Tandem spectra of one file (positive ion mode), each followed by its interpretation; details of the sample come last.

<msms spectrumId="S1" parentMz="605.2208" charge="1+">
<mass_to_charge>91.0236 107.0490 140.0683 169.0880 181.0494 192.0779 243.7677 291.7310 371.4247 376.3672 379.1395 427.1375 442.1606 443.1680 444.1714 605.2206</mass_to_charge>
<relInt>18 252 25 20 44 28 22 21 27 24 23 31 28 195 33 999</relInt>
<annotation>"" "C7H7O+" "" "" "C9H9O4+" "C11H12O3+•" "" "" "" "" "C19H23O8+" "C21H24NaO8+" "C22H27NaO8+•" "C22H28NaO8+" "" "C28H38NaO13+ (precursor)"</annotation>
</msms>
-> Ion formula probably C28H38NaO13+. Estimated probability 0.74. Elutes at 123 s.
Chance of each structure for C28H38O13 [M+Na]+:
5,5'-Dimethoxylariciresinol 4-O-glucoside, COc1cc(CC2COC(c3cc(OC)c(OC4OC(CO)C(O)C(O)C4O)c(OC)c3)C2CO)cc(OC)c1O (0.19)
Tortoside B (Manglieside E), COc1cc(C2OCC(Cc3cc(OC)c(OC4OC(CO)C(O)C(O)C4O)c(OC)c3)C2CO)cc(OC)c1O (0.17)
COc1cc(C2CC(CO)C(Cc3cc(OC)c(OC4OC(CO)C(O)C(O)C4O)c(OC)c3)O2)cc(OC)c1O (0.11)
COc1cc(C2c3cc(OC)c(OC)c(O)c3CC(CO)C2CO)cc(OC)c1OC1OC(CO)C(O)C(O)C1O (0.05)
COc1cc(C2OCC(Cc3ccc(OC)c(OC4OC(CO)C(O)C(O)C4O)c3OC)C2CO)cc(OC)c1O (0.03)
not listed (0.45)

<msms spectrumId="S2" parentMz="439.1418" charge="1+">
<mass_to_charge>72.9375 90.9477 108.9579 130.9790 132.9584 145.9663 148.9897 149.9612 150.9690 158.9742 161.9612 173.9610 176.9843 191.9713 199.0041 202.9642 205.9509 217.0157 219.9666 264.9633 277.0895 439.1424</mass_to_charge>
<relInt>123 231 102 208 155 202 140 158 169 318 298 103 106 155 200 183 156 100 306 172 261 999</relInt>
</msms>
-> Candidate ion formulas, none certain: C21H27O8S+ (76% of fragment height). Losses from the precursor: C6H10O5 to 277.0895. Elutes at 22 s.

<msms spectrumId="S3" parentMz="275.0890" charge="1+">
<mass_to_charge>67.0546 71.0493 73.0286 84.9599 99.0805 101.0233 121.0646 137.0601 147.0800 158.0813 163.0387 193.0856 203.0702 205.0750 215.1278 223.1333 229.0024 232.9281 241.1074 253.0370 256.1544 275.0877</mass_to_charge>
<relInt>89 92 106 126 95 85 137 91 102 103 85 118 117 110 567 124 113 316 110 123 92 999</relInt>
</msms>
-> Ion formula probably C13H16NaO5+. Another ion of the same compound would help confirm this. Elutes at 135 s.

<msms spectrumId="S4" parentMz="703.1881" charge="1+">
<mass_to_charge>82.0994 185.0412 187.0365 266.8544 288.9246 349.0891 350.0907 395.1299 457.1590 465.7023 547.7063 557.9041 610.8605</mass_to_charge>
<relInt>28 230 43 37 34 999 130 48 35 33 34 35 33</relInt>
<annotation>"" "C6H10NaO5+" "C9H8NaO3+" "" "" "C15H18NaO8+" "" "C17H24NaO9+" "" "" "" "" ""</annotation>
</msms>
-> Ion C31H36NaO17+, likely [M+Na]+ of C31H36O17; structure open. Estimated probability 0.88. Elutes at 102 s.

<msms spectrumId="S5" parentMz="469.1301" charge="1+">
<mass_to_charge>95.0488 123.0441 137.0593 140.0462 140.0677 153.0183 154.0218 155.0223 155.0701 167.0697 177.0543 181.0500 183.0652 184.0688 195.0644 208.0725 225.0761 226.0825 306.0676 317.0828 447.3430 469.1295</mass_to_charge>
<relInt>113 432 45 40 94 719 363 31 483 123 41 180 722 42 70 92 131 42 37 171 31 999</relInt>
<annotation>"C6H7O+" "C7H7O2+" "C8H9O2+" "" "" "C7H5O4+" "" "" "C8H11O3+" "C9H11O3+" "C10H9O3+" "C9H9O4+" "C9H11O4+" "" "C10H11O4+" "C11H12O4+•" "C11H13O5+" "" "" "C11H18NaO9+" "" "C19H26NaO12+ (precursor)"</annotation>
</msms>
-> Tentatively Gaultherin, COC(=O)c1ccccc1OC1OC(COC2OCC(O)C(O)C2O)C(O)C(O)C1O or a related isomer (C19H26O12, [M+Na]+). Class: Organooxygen compounds. Another ion of the same compound would help confirm this. Estimated probability 0.61. Elutes at 126 s.

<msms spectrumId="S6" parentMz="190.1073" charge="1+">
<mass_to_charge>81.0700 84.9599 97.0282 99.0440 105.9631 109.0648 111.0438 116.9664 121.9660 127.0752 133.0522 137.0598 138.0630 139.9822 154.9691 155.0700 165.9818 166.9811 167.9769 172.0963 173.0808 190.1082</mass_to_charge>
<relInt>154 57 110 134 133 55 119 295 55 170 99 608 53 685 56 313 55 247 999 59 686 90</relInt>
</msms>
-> Ion C8H16NO4+, likely [M+NH4]+ of C8H12O4; structure open. Elutes at 77 s.

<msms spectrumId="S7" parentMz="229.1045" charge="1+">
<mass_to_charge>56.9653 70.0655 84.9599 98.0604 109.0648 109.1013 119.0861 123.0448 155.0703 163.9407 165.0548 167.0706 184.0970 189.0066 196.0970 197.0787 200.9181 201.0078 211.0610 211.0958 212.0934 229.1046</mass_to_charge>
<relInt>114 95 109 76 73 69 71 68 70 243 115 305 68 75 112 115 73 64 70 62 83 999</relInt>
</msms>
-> Losses from the precursor: CH4O to 197.0787. Low-mass fragments fit 155.0703 C8H11O3+, 119.0861 C9H11+, 98.0604 C5H8NO+, 70.0655 C4H8N+. Often a marker: 70.0655 (proline immonium); isomers are possible. Elutes at 40 s.

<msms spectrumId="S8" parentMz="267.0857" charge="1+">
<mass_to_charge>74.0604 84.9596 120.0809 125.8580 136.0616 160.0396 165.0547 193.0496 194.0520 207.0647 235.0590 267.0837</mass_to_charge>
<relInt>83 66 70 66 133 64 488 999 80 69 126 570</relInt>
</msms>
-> Candidate ion formulas, none certain: C13H15O6+ (54% of fragment height). If C13H15O6+: peaks explained: 235.0590 C12H11O5+, 207.0647 C11H11O4+, 193.0496 C10H9O4+, 165.0547 C9H9O3+. Losses from the precursor: CH4O to 235.0590. Elutes at 64 s.

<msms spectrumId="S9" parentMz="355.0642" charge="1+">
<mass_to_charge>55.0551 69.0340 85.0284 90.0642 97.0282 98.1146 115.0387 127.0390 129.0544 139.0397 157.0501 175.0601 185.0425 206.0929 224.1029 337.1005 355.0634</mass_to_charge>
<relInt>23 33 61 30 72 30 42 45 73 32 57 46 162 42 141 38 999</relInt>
<annotation>"C4H7+" "C4H5O+" "C4H5O2+" "" "C5H5O2+" "" "C5H7O3+" "C6H7O3+" "C6H9O3+" "C7H7O3+" "C7H9O4+" "C7H11O5+" "C6H10NaO5+" "" "" "" "C13H16NaO10+ (precursor)"</annotation>
</msms>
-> Ion C13H16NaO10+, likely [M+Na]+ of C13H16O10; structure open. Another ion of the same compound would help confirm this. Estimated probability 0.88. Elutes at 25 s.

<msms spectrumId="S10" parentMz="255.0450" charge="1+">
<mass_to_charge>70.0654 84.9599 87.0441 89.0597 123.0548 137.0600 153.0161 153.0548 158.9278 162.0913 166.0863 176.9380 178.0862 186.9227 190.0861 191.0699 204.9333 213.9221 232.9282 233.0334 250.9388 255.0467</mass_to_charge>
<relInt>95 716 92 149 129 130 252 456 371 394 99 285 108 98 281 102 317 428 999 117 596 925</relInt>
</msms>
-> Low-mass fragments fit 153.0548 C8H9O3+, 89.0597 C4H9O2+, 87.0441 C4H7O2+, 70.0654 C4H8N+. Elutes at 37 s.

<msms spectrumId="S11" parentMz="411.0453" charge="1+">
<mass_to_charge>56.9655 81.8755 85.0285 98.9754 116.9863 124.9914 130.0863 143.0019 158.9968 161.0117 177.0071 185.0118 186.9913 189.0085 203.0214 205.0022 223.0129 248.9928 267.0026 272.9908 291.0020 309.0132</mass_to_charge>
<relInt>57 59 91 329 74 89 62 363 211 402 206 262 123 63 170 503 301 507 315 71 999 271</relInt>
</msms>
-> Candidate ion formulas, none certain: C11H17N4O9P2+ (100% of fragment height). Losses from the precursor: C6H10O5 to 248.9928. Low-mass fragments fit 130.0863 C6H12NO2+, 85.0285 C4H5O2+. Elutes at 22 s.

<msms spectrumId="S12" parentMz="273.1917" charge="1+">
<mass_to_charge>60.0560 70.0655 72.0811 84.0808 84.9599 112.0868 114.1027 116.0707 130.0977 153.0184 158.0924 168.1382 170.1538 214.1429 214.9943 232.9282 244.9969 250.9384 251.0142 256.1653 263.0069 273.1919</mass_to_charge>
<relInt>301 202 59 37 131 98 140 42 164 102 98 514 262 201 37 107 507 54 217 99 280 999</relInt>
<annotation>"" "C4H8N+" "C4H10N+" "C5H10N+" "" "C5H10N3+" "C5H12N3+" "C5H10NO2+" "C5H12N3O+" "" "C6H12N3O2+" "C10H18NO+" "C10H20NO+" "C11H20NO3+" "" "" "" "" "" "C12H22N3O3+" "" "C12H25N4O3+ (precursor)"</annotation>
</msms>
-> Ion formula probably C12H25N4O3+. Estimated probability 0.55. Elutes at 31 s.

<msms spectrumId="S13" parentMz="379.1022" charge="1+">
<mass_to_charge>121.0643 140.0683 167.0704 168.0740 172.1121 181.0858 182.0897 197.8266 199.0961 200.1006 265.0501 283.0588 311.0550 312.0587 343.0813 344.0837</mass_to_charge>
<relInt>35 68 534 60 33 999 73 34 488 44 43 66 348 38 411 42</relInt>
<annotation>"" "" "C9H11O3+" "" "" "C10H13O3+" "" "" "C10H15O4+" "" "C16H9O4+" "C16H11O5+" "C17H11O6+" "" "C18H15O7+" ""</annotation>
</msms>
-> Ion C18H19O9+, likely [M+H]+ of C18H18O9; structure open. A better scan would help confirm this. Estimated probability 0.88. Elutes at 87 s.

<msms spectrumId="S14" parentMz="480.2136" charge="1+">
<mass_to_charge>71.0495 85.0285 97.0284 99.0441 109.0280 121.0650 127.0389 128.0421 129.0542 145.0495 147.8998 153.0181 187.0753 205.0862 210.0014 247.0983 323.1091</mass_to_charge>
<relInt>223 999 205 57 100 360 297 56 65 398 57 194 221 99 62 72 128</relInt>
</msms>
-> Low-mass fragments fit 121.0650 C8H9O+, 99.0441 C5H7O2+, 97.0284 C5H5O2+, 85.0285 C4H5O2+, 71.0495 C4H7O+. Elutes at 65 s.

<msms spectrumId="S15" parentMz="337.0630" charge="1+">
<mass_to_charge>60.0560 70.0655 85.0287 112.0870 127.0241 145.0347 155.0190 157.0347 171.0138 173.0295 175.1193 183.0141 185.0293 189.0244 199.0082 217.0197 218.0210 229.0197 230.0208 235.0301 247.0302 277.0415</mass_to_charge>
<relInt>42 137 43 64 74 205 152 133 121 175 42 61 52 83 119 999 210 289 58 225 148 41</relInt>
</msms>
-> Candidate ion formulas, none certain: C12H14N2NaO8+ (91% of fragment height). Low-mass fragments fit 70.0655 C4H8N+. Elutes at 19 s.

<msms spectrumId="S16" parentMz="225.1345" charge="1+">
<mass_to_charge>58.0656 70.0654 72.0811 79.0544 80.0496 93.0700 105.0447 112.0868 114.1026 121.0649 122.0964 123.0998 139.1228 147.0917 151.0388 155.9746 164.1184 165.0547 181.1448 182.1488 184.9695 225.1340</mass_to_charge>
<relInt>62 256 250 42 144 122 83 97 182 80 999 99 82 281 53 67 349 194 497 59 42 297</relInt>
<annotation>"C3H8N+" "C4H8N+" "C4H10N+" "C6H7+" "C5H6N+" "C7H9+" "C6H5N2+" "C5H10N3+" "C5H12N3+" "C8H9O+" "C8H12N+" "" "C8H15N2+" "C9H11N2+" "" "" "C9H14N3+" "" "C9H17N4+" "" "" "C10H17N4O2+ (precursor)"</annotation>
</msms>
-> Ion C10H17N4O2+, likely [M+H]+ of C10H16N4O2; structure open. Estimated probability 0.71. Elutes at 42 s.

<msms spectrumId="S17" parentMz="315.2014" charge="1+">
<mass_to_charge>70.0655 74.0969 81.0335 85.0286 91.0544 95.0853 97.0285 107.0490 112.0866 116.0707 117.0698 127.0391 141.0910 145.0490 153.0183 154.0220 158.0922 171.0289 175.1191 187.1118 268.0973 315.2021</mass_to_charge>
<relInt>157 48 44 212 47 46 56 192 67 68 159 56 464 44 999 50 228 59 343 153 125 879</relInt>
<annotation>"C4H8N+" "C4H12N+" "C5H5O+" "C4H5O2+" "C7H7+" "C7H11+" "C5H5O2+" "C7H7O+" "C5H10N3+" "C5H10NO2+" "C9H9+" "C6H7O3+" "C8H13O2+" "C6H9O4+" "C7H5O4+" "" "C6H12N3O2+" "" "C6H15N4O2+" "" "" "C14H27N4O4+ (precursor)"</annotation>
</msms>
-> Ion formula probably C14H27N4O4+. Estimated probability 0.64. Elutes at 115 s.
Chance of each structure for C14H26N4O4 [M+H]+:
CCCCCC(=O)CC(=O)NC(CCCNC(=N)N)C(=O)O (in silico) (0.12)
not listed (0.88)

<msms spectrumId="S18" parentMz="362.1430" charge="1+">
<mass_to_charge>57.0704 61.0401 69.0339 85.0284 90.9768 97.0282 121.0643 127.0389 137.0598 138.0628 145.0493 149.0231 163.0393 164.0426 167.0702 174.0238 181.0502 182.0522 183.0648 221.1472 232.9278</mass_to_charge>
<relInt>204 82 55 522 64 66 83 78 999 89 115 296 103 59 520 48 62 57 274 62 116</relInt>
<annotation>"C4H9+" "" "C4H5O+" "C4H5O2+" "" "C5H5O2+" "C8H9O+" "C6H7O3+" "C8H9O2+" "" "C6H9O4+" "C8H5O3+" "C9H7O3+" "" "C9H11O3+" "C2H8NO8+" "C9H9O4+" "" "C9H11O4+" "" ""</annotation>
</msms>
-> Ion formula probably C15H24NO9+. Estimated probability 0.74. Elutes at 73 s.

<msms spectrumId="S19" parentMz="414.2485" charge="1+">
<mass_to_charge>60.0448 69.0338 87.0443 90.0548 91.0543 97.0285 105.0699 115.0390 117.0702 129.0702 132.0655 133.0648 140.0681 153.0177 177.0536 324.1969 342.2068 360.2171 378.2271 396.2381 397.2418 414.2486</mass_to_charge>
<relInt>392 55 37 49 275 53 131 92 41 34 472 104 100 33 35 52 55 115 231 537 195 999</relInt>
<annotation>"C2H6NO+" "C4H5O+" "C4H7O2+" "C3H8NO2+" "C7H7+" "C5H5O2+" "C8H9+" "C5H7O3+" "C9H9+" "C10H9+" "C5H10NO3+" "C9H9O+" "" "C7H5O4+" "C10H9O3+" "C21H26NO2+" "C21H28NO3+" "C21H30NO4+" "C21H32NO5+" "C21H34NO6+" "" "C21H36NO7+ (precursor)"</annotation>
</msms>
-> Tentatively OCC1NC(C(O)CCCCCCC(O)C(O)c2ccccc2)C(O)C(O)C1O or a related isomer (C21H35NO7, [M+H]+). Estimated probability 0.50. Elutes at 105 s.

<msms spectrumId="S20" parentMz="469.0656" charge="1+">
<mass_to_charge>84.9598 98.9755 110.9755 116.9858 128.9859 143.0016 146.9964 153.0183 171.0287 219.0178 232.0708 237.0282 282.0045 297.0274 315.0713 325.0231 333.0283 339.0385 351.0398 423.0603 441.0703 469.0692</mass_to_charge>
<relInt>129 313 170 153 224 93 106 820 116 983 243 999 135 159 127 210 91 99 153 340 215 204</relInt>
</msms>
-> Candidate ion formulas, none certain: C17H17N4O10S+ (96% of fragment height). Losses from the precursor: CO to 441.0703, CH2O2 to 423.0603. Elutes at 118 s.

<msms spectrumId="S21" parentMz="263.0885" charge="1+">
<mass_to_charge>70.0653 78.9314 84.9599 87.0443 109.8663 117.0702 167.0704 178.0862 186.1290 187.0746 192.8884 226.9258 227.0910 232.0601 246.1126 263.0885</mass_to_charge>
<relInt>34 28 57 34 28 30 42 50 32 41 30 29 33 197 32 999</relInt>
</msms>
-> Low-mass fragments fit 117.0702 C9H9+, 87.0443 C4H7O2+, 70.0653 C4H8N+. Often a marker: 70.0653 (proline immonium); isomers are possible. Elutes at 88 s.

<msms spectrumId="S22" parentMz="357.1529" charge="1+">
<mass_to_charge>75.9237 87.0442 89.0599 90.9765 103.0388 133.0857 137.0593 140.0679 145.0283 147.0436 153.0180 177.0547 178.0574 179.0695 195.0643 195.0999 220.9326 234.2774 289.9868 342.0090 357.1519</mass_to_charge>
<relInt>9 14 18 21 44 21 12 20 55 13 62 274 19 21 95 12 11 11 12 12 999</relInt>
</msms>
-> Candidate ion formulas, none certain: C17H25O8+ (68% of fragment height). Low-mass fragments fit 103.0388 C4H7O3+, 89.0599 C4H9O2+. Elutes at 113 s.

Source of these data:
Organism or sample type: Mus musculus
Mass spectrometer: Q Exactive
Study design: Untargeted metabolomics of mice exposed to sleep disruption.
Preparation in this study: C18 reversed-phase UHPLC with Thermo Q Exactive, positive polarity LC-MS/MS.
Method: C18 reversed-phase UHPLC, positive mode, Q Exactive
Strain: C57BL/6N
Treatment: sleep disruption (group not specified)
Study: ONR MouseStudy
Keywords: Sleep disruption
Repository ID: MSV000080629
